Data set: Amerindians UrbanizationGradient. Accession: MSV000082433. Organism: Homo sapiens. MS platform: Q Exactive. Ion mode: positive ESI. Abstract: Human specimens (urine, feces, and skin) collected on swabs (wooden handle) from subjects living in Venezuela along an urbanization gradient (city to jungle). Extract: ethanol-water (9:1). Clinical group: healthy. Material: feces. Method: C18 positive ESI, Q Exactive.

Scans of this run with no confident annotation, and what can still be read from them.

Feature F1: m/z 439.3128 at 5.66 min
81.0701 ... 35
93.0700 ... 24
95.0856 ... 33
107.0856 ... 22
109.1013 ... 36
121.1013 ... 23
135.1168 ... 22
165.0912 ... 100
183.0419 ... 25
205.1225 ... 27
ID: Small ions: 135.1168 C10H15+, 109.1013 C8H13+, 107.0856 C8H11+, 95.0856 C7H11+, 93.0700 C7H9+, 81.0701 C6H9+.

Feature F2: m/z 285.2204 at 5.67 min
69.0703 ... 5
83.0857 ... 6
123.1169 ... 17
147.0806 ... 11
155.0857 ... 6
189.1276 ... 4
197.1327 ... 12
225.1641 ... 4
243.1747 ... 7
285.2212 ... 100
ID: Likely formula C20H28O ([M+H]+, ion C20H29O+). Class: Prenol lipids.
Candidates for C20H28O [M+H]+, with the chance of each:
7-Dehydroabietanone, CC(C)c1ccc2c(c1)C(=O)CC1C(C)(C)CCCC21C, p=49%
something else, p=51%
Peak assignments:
285.2212 C20H29O+ precursor
243.1747 C17H23O+ (C3H6 lost)
225.1641 C17H21+ (C3H8O lost)
197.1327 C15H17+ (C5H12O lost)
189.1276 C13H17O+ (C7H12 lost)
155.0857 C12H11+ (C8H18O lost)
147.0806 C10H11O+ (C10H18 lost)
123.1169 C9H15+ (C11H14O lost)
83.0857 C6H11+
69.0703 C5H9+

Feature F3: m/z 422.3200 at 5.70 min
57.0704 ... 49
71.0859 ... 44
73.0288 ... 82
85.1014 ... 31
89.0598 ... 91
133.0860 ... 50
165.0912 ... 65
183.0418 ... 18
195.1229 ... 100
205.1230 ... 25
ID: Small ions: 89.0598 C4H9O2+, 85.1014 C6H13+, 73.0288 C3H5O2+, 71.0859 C5H11+, 57.0704 C4H9+.
